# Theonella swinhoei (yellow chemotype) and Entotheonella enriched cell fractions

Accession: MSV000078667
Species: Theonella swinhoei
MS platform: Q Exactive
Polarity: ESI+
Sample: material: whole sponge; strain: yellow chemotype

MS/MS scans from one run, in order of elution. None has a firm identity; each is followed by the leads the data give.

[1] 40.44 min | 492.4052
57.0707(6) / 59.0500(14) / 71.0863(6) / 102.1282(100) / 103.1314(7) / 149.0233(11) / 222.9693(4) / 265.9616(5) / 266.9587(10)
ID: Low-mass fragments fit 102.1282 C6H16N+, 71.0863 C5H11+, 59.0500 C3H7O+. Formula: undetermined. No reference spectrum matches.

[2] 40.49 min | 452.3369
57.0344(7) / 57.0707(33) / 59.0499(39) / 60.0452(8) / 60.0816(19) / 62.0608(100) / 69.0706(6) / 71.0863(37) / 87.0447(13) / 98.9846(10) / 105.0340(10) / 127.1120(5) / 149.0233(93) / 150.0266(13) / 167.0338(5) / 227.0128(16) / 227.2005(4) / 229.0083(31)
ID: Low-mass fragments fit 127.1120 C8H15O+, 87.0447 C4H7O2+, 71.0863 C5H11+, 69.0706 C5H9+, 62.0608 C2H8NO+, 60.0816 C3H10N+, 60.0452 C2H6NO+, 59.0499 C3H7O+. Formula: undetermined. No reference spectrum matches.

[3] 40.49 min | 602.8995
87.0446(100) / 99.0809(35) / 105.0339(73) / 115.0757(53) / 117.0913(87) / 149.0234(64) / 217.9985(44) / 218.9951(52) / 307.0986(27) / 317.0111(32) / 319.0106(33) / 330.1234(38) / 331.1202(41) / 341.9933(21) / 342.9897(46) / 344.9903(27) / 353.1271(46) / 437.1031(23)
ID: Low-mass fragments fit 117.0913 C6H13O2+, 115.0757 C6H11O2+, 99.0809 C6H11O+, 87.0446 C4H7O2+. Formula: undetermined. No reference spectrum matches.

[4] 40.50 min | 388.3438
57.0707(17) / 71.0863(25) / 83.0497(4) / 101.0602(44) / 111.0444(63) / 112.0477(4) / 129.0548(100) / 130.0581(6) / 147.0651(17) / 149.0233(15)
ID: Low-mass fragments fit 129.0548 C6H9O3+, 111.0444 C6H7O2+, 101.0602 C5H9O2+, 71.0863 C5H11+. Formula: undetermined. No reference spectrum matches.

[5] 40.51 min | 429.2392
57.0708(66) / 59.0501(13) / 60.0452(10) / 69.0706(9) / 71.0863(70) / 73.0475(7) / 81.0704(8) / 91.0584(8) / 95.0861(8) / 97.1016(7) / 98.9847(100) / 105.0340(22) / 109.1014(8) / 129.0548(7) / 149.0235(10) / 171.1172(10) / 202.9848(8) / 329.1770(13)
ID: Low-mass fragments fit 171.1172 C13H15+, 129.0548 C6H9O3+, 109.1014 C8H13+, 97.1016 C7H13+, 95.0861 C7H11+, 81.0704 C6H9+, 71.0863 C5H11+, 69.0706 C5H9+, 60.0452 C2H6NO+. Formula: undetermined. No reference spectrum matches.

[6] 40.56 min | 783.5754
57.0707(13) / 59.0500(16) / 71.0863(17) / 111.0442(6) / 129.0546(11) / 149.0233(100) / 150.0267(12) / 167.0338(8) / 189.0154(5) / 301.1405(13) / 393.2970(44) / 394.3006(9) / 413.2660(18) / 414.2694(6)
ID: Low-mass fragments fit 111.0442 C6H7O2+, 71.0863 C5H11+, 59.0500 C3H7O+, 57.0707 C4H9+. Formula: undetermined. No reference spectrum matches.

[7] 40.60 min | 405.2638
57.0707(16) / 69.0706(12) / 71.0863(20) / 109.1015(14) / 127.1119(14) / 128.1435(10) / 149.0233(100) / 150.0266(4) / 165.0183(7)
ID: Low-mass fragments fit 128.1435 C8H18N+, 127.1119 C8H15O+, 109.1015 C8H13+, 71.0863 C5H11+, 69.0706 C5H9+, 57.0707 C4H9+. Formula: undetermined. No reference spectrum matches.

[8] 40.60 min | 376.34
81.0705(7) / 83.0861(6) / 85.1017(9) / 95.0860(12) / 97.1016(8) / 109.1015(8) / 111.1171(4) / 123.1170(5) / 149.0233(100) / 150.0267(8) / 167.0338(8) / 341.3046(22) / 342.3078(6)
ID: Low-mass fragments fit 123.1170 C9H15+, 109.1015 C8H13+, 97.1016 C7H13+, 95.0860 C7H11+, 85.1017 C6H13+, 83.0861 C6H11+, 81.0705 C6H9+. Formula: undetermined. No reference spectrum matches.

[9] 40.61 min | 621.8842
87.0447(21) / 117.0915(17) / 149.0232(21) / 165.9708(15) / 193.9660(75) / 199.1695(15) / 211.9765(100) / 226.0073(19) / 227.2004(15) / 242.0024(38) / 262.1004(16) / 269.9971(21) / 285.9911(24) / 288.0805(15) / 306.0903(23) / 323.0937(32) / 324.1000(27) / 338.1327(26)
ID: Low-mass fragments fit 117.0915 C6H13O2+, 87.0447 C4H7O2+. Formula: undetermined. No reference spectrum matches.

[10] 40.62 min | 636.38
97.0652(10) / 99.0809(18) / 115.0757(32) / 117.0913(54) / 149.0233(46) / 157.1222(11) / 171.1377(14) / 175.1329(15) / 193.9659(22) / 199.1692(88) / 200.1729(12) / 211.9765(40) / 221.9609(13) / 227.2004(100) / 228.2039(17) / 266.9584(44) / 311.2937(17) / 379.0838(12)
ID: Low-mass fragments fit 117.0913 C6H13O2+, 115.0757 C6H11O2+, 99.0809 C6H11O+, 97.0652 C6H9O+. Formula: undetermined. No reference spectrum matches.

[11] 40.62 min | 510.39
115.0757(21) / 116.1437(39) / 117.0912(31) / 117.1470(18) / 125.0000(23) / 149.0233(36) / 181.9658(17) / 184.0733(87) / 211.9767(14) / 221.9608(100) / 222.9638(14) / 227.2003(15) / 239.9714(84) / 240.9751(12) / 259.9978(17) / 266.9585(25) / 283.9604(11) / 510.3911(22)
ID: Low-mass fragments fit 117.0912 C6H13O2+, 116.1437 C7H18N+, 115.0757 C6H11O2+. Formula: undetermined. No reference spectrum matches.

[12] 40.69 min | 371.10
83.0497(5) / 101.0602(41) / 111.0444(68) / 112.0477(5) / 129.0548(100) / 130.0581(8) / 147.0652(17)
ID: Low-mass fragments fit 129.0548 C6H9O3+, 111.0444 C6H7O2+, 101.0602 C5H9O2+. Formula: undetermined. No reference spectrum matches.

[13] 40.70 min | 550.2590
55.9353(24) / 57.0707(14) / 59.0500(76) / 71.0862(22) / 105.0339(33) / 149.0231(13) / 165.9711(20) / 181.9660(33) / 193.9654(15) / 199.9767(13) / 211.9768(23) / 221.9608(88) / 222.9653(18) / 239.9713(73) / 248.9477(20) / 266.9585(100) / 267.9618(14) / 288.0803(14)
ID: Low-mass fragments fit 71.0862 C5H11+, 59.0500 C3H7O+. Formula: undetermined. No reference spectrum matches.

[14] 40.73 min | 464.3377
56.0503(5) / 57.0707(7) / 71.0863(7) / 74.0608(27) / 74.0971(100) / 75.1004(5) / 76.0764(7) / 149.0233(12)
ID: Low-mass fragments fit 76.0764 C3H10NO+, 74.0971 C4H12N+, 74.0608 C3H8NO+, 71.0863 C5H11+, 57.0707 C4H9+. Formula: undetermined. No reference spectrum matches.

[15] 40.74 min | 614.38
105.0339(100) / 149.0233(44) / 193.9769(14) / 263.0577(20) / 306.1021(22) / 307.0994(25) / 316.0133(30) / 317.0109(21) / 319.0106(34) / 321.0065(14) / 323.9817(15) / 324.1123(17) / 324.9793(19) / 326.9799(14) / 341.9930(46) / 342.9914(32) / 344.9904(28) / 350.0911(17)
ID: Formula: undetermined. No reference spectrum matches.

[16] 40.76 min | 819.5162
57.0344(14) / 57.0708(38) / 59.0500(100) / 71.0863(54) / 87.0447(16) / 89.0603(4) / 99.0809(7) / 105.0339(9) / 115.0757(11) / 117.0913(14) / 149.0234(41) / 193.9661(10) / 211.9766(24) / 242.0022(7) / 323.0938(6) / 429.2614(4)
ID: Low-mass fragments fit 117.0913 C6H13O2+, 115.0757 C6H11O2+, 99.0809 C6H11O+, 87.0447 C4H7O2+, 71.0863 C5H11+, 59.0500 C3H7O+. Formula: undetermined. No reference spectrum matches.

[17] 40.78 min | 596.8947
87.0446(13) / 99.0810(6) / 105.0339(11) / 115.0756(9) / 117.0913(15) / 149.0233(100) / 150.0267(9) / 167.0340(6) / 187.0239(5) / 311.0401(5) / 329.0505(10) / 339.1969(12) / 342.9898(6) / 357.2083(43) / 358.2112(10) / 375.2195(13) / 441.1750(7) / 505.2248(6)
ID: Low-mass fragments fit 117.0913 C6H13O2+, 115.0756 C6H11O2+, 99.0810 C6H11O+, 87.0446 C4H7O2+. Formula: undetermined. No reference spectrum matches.

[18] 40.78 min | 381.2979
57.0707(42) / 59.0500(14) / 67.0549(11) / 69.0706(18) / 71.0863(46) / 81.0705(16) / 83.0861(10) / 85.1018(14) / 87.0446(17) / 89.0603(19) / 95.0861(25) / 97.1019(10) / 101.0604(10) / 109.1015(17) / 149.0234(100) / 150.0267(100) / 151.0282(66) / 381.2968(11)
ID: Low-mass fragments fit 109.1015 C8H13+, 101.0604 C5H9O2+, 97.1019 C7H13+, 95.0861 C7H11+, 89.0603 C4H9O2+, 87.0446 C4H7O2+, 85.1018 C6H13+, 83.0861 C6H11+, 81.0705 C6H9+, 71.0863 C5H11+, 69.0706 C5H9+, 67.0549 C5H7+, 59.0500 C3H7O+. Formula: undetermined. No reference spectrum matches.

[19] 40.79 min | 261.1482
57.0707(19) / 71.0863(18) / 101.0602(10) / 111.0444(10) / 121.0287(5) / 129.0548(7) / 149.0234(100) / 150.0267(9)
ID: Low-mass fragments fit 129.0548 C6H9O3+, 111.0444 C6H7O2+, 101.0602 C5H9O2+, 71.0863 C5H11+. Formula: undetermined. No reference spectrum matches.

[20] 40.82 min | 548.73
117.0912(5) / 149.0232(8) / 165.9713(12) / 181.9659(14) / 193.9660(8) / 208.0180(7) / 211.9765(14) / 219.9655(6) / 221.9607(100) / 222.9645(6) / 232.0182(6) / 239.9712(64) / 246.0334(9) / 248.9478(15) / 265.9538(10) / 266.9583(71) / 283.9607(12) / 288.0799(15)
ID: Reads as inorganic or metal-containing ion.

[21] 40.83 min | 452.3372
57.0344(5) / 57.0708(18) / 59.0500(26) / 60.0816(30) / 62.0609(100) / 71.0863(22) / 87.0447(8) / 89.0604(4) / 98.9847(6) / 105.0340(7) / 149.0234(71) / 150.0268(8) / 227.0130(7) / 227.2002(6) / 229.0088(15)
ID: Low-mass fragments fit 87.0447 C4H7O2+, 71.0863 C5H11+, 62.0609 C2H8NO+, 60.0816 C3H10N+. Formula: undetermined. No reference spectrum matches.

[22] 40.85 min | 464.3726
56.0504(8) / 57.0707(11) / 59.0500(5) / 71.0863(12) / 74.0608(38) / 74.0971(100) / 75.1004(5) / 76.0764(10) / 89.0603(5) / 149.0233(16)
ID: Low-mass fragments fit 89.0603 C4H9O2+, 76.0764 C3H10NO+, 74.0971 C4H12N+, 74.0608 C3H8NO+, 71.0863 C5H11+, 59.0500 C3H7O+. Formula: undetermined. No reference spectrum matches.

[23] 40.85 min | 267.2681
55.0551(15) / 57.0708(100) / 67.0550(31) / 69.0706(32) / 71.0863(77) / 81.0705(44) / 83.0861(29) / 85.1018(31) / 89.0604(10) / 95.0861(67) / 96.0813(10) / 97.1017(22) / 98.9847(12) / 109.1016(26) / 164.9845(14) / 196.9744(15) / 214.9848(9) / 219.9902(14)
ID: Low-mass fragments fit 109.1016 C8H13+, 97.1017 C7H13+, 95.0861 C7H11+, 85.1018 C6H13+, 83.0861 C6H11+, 81.0705 C6H9+, 71.0863 C5H11+, 69.0706 C5H9+, 67.0550 C5H7+. Formula: undetermined. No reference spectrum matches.

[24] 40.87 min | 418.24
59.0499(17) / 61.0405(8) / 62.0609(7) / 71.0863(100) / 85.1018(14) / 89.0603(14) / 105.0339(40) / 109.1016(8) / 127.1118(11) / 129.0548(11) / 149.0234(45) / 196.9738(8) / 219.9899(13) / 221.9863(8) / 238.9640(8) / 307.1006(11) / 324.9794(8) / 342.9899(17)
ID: Low-mass fragments fit 129.0548 C6H9O3+, 109.1016 C8H13+, 89.0603 C4H9O2+, 85.1018 C6H13+, 71.0863 C5H11+, 62.0609 C2H8NO+, 59.0499 C3H7O+. Formula: undetermined. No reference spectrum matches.

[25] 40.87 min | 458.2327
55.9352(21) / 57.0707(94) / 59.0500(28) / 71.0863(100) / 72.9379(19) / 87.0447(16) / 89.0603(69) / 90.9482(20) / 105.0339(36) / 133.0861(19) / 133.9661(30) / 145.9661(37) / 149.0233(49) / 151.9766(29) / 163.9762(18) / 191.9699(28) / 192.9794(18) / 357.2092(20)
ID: Low-mass fragments fit 89.0603 C4H9O2+, 87.0447 C4H7O2+, 71.0863 C5H11+, 59.0500 C3H7O+. Formula: undetermined. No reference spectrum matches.
